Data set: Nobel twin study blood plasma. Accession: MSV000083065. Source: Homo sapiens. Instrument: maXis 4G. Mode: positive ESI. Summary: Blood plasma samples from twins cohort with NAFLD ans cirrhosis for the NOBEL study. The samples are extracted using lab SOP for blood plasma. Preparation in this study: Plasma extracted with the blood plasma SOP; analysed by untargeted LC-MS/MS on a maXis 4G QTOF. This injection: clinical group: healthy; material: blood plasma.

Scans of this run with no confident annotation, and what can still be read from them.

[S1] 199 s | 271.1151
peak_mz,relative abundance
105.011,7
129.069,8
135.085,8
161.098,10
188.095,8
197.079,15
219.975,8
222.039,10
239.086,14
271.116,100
Tentative composition C11H20NaO6+. This spectrum alone may not be enough to confirm it.

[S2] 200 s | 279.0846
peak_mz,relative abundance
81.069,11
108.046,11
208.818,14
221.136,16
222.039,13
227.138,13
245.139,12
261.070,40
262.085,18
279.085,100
Tentative composition C12H16NaO6+. This scan alone may not settle the call.

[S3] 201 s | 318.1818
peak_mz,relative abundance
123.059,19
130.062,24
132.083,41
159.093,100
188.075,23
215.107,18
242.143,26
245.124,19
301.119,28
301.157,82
Likely formula C17H23N3O3 ([M+H]+, ion C17H24N3O3+).

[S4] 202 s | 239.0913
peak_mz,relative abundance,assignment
147.081,4,C10H11O+ loss of C2H4O4
149.095,3,
165.055,9,C9H9O3+ loss of C3H6O2
179.070,70,C10H11O3+ loss of C2H4O2
180.073,6,
183.063,4,
193.087,69,C11H13O3+ loss of CH2O2
194.089,11,
221.083,15,
239.093,100,C12H15O5+ (precursor)
Likely formula C12H14O5 ([M+H]+, ion C12H15O5+). This scan alone may not settle the call. (p = 0.91).
Chance of each structure for C12H14O5 [M+H]+: 3-carboxy-4-methyl-5-propylene-2-furanpropanoic acid, CC=Cc1oc(CCC(=O)O)c(C(=O)O)c1C: 32%; 3,4-dimethyl-5-carboxyethyl-2-furanacrylic acid, Cc1c(C=CC(=O)O)oc(CCC(=O)O)c1C: 13%; CC1=CC(=O)C(CC(=O)O)(CC(=O)O)C(C)=C1: 3%; CC1=CC=C(C)C(CC(=O)O)(CC(=O)O)C1=O: 3%; something else: 49%

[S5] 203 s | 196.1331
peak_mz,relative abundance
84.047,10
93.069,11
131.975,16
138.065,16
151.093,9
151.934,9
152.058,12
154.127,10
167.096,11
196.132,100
Tentative composition C11H18NO2+.

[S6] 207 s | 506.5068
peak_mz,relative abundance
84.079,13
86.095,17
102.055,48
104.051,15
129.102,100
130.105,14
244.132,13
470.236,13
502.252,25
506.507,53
Fragments with one fitting formula: 102.055 C4H8NO2+. No confident formula. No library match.

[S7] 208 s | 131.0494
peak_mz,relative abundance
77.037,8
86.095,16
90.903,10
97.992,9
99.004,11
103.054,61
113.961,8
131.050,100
Precursor loses CO to 103.054. Fragments with one fitting formula: 103.054 C8H7+. No confident formula. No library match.

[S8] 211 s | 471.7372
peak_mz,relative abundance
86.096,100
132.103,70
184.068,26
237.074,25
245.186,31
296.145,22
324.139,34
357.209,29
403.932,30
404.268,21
Fragments with one fitting formula: 132.103 C6H14NO2+, 86.096 C5H12N+. Often a marker: 86.096 (leucine or isoleucine immonium); isomers are possible. No confident formula. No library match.

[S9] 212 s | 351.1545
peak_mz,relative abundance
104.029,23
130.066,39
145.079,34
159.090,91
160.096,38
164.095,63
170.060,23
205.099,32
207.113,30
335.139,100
Tentative composition C17H23N2O6+. This scan alone may not settle the call.

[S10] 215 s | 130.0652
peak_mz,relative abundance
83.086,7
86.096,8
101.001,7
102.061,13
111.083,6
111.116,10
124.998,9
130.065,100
Tentative composition C9H8N+.

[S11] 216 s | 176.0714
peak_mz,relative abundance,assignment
84.961,16,
103.039,6,
109.103,7,
121.045,6,
130.064,100,C9H8N+ loss of CH2O2
134.920,6,
149.071,6,
158.094,6,
160.081,6,
176.068,19,
Likely formula C10H9NO2 ([M+H]+, ion C10H10NO2+). This scan alone may not settle the call. (p = 0.90)

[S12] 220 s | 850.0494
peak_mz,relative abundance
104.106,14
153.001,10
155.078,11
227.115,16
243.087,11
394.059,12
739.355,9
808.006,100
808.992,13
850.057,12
No confident formula. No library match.

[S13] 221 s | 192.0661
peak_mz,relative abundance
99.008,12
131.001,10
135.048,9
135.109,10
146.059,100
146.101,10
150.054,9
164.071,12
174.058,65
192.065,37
Tentative composition C10H10NO3+.

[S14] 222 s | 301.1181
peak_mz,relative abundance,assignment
214.081,28,
240.092,14,
241.096,30,
242.082,13,C14H12NO3+ loss of C2H5NO
255.113,100,C15H15N2O2+ loss of CH2O2
256.097,47,C15H14NO3+ loss of CH3NO
283.111,22,
284.091,21,C16H14NO4+ loss of NH3
299.157,18,
301.119,16,C16H17N2O4+ (precursor)
Likely formula C16H16N2O4 ([M+H]+, ion C16H17N2O4+). (p = 0.79)

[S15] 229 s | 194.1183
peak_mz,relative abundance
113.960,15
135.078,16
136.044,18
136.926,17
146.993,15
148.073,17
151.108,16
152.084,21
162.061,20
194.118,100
Tentative composition C11H16NO2+. This scan alone may not settle the call.

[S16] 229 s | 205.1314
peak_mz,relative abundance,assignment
83.084,2,
125.837,2,
149.011,3,
159.083,1,
160.058,2,
168.069,1,
169.025,2,
178.120,21,C9H17NNaO+ loss of HCN
196.133,1,
205.133,100,C10H18N2NaO+ (precursor)
Composition C10H18N2NaO+; not identified further. This scan alone may not settle the call. (p = 0.92)

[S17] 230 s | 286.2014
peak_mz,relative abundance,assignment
85.028,52,C4H5O2+
86.032,5,
97.101,2,C7H13+
144.100,5,
186.982,2,
227.130,15,
236.883,2,
249.145,2,
270.174,2,
286.202,100,C15H28NO4+ (precursor)
Composition C15H28NO4+; not identified further. This scan alone may not settle the call. (p = 0.98)

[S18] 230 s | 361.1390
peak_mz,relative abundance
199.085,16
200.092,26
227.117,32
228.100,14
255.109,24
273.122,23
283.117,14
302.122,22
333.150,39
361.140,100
Tentative composition C18H21N2O6+. This scan alone may not settle the call.

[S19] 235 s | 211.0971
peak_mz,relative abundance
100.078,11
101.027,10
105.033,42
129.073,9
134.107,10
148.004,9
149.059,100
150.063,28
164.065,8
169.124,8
Composition C11H15O4+; not identified further. This scan alone may not settle the call.

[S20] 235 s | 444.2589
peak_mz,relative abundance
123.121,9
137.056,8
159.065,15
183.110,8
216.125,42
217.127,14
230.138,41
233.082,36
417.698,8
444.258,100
No confident formula. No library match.

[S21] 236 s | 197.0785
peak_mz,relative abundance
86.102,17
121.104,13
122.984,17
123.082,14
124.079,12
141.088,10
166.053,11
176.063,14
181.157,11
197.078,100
Tentative composition C8H14NaO4+. This spectrum alone may not be enough to confirm it.

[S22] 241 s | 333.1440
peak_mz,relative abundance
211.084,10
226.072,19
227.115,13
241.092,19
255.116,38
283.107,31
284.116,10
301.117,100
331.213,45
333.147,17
Tentative composition C17H21N2O5+. This scan alone may not settle the call.

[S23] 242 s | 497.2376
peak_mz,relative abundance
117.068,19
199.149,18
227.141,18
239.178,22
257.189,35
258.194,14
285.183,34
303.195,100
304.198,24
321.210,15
Composition C25H37O10+; not identified further. This scan alone may not settle the call.

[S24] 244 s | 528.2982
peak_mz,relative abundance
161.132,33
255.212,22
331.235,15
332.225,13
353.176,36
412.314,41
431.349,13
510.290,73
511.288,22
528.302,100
Tentative composition C27H46NO7S+. This scan alone may not settle the call.

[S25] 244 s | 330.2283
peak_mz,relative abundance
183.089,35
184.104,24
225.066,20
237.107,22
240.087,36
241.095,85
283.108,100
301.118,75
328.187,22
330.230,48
Tentative composition C17H32NO5+. This scan alone may not settle the call. Some main peaks are unassigned, so the spectrum may be mixed.

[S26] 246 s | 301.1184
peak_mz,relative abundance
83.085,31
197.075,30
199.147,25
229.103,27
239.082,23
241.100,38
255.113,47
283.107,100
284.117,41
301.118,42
Likely formula C16H16N2O4 ([M+H]+, ion C16H17N2O4+). Some main peaks are unassigned, so the spectrum may be mixed.

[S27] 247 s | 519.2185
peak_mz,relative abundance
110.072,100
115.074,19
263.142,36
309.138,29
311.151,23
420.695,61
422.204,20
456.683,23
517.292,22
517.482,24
Tentative composition C25H36NaO10+. This scan alone may not settle the call. Some main peaks are unassigned, so the spectrum may be mixed.

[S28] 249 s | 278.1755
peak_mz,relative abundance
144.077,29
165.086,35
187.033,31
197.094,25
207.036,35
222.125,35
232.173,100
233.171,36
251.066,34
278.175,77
Tentative composition C16H24NO3+.

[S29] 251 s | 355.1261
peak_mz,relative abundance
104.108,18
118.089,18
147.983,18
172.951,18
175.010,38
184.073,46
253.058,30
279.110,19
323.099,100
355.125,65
Precursor loses CH4O to 323.099. No confident formula. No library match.

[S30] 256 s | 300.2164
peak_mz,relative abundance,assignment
85.029,50,C4H5O2+
121.102,10,C9H13+
123.085,5,
191.034,5,
193.135,7,
206.026,5,
221.079,5,
225.103,6,
241.146,16,
300.217,100,C16H30NO4+ (precursor)
Tentative composition C16H30NO4+. Likely class: Fatty Acyls. (p = 0.53)
